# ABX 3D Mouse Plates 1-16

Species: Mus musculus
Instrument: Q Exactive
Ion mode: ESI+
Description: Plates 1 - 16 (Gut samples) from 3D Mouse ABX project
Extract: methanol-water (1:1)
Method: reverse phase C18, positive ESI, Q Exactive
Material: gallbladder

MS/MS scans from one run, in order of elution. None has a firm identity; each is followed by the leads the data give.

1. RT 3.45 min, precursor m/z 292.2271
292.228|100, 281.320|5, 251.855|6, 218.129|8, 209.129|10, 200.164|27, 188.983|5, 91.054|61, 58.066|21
Ion C18H30NO2+, likely [M]+ of C18H30NO2; structure open.
Peak assignments: 292.228 C18H30NO2+ precursor; 218.129 C14H18O2+•; 200.164 C11H22NO2+ (C7H8 lost); 91.054 C7H7+; 58.066 C3H8N+
Ranked candidates for C18H30NO2 [M]+: 0.13 C[N+](C)(CCCCCCCCC(=O)O)Cc1ccccc1 (in silico); 0.87 none of these

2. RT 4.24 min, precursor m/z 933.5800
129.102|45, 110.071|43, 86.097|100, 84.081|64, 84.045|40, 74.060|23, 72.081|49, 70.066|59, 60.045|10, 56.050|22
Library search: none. Formula: undetermined. By mass alone: 129.102 C6H13N2O+, 110.071 C5H8N3+, 86.097 C5H12N+, 84.081 C5H10N+, 84.045 C4H6NO+, 74.060 C3H8NO+, 72.081 C4H10N+, 70.066 C4H8N+, 60.045 C2H6NO+, 56.050 C3H6N+.

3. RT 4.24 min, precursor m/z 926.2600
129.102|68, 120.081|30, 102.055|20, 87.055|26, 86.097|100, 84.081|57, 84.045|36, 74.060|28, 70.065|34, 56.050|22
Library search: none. Formula: undetermined. By mass alone: 129.102 C6H13N2O+, 120.081 C8H10N+, 102.055 C4H8NO2+, 87.055 C3H7N2O+, 86.097 C5H12N+, 84.081 C5H10N+, 84.045 C4H6NO+, 74.060 C3H8NO+, 70.065 C4H8N+, 56.050 C3H6N+.

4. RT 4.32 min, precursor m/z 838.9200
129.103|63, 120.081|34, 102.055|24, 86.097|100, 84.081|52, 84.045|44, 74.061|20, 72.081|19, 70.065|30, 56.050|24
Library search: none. Formula: undetermined. By mass alone: 129.103 C6H13N2O+, 120.081 C8H10N+, 102.055 C4H8NO2+, 86.097 C5H12N+, 84.081 C5H10N+, 84.045 C4H6NO+, 74.061 C3H8NO+, 72.081 C4H10N+, 70.065 C4H8N+, 56.050 C3H6N+.

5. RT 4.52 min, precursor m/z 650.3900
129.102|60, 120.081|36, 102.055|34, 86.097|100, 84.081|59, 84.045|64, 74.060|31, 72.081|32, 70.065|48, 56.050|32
Best ion formula, uncertain: C35H56NO10+. The call may need more than this one scan.

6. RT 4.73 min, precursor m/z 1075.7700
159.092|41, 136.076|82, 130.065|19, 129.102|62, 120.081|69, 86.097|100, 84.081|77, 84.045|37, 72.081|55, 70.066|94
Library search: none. Formula: undetermined. By mass alone: 159.092 C10H11N2+, 136.076 C8H10NO+, 130.065 C9H8N+, 129.102 C6H13N2O+, 120.081 C8H10N+, 86.097 C5H12N+, 84.081 C5H10N+, 84.045 C4H6NO+, 72.081 C4H10N+, 70.066 C4H8N+.

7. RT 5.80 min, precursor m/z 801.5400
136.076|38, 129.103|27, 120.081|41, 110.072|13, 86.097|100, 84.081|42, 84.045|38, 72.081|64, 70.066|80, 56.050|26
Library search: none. Formula: undetermined. By mass alone: 136.076 C8H10NO+, 129.103 C6H13N2O+, 120.081 C8H10N+, 110.072 C5H8N3+, 86.097 C5H12N+, 84.081 C5H10N+, 84.045 C4H6NO+, 72.081 C4H10N+, 70.066 C4H8N+, 56.050 C3H6N+.

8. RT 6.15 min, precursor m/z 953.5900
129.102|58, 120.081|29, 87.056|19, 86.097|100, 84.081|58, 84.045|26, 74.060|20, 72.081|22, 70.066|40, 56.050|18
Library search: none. Formula: undetermined. By mass alone: 129.102 C6H13N2O+, 120.081 C8H10N+, 87.056 C3H7N2O+, 86.097 C5H12N+, 84.081 C5H10N+, 84.045 C4H6NO+, 74.060 C3H8NO+, 72.081 C4H10N+, 70.066 C4H8N+, 56.050 C3H6N+.

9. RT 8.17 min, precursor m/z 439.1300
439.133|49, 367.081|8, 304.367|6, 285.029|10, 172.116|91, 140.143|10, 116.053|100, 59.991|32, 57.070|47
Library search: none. Candidate ion formulas, none certain: C18H28KN2O6S+ (88% of fragment height); C21H24N2NaO5S+ (81% of fragment height). By mass alone: 140.143 C9H18N+, 57.070 C4H9+.

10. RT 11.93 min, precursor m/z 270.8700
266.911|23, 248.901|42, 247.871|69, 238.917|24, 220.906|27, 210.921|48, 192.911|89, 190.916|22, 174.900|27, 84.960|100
Reads as inorganic or metal-containing ion.

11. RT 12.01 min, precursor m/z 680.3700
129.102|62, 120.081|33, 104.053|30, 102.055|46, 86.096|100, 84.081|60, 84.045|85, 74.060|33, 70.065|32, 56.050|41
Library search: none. Formula: undetermined. By mass alone: 129.102 C6H13N2O+, 120.081 C8H10N+, 102.055 C4H8NO2+, 86.096 C5H12N+, 84.081 C5H10N+, 84.045 C4H6NO+, 74.060 C3H8NO+, 70.065 C4H8N+, 56.050 C3H6N+.

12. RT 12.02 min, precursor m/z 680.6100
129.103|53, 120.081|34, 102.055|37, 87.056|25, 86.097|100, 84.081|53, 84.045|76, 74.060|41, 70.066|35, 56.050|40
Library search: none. Formula: undetermined. By mass alone: 129.103 C6H13N2O+, 120.081 C8H10N+, 102.055 C4H8NO2+, 87.056 C3H7N2O+, 86.097 C5H12N+, 84.081 C5H10N+, 84.045 C4H6NO+, 74.060 C3H8NO+, 70.066 C4H8N+, 56.050 C3H6N+.

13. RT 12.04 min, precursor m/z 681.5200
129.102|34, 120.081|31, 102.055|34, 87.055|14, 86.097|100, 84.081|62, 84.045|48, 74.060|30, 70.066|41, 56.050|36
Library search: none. Candidate ion formulas, none certain: C42H69N2O5+ (82% of fragment height). By mass alone: 129.102 C6H13N2O+, 120.081 C8H10N+, 102.055 C4H8NO2+, 87.055 C3H7N2O+, 86.097 C5H12N+, 84.081 C5H10N+, 84.045 C4H6NO+, 74.060 C3H8NO+, 70.066 C4H8N+, 56.050 C3H6N+.
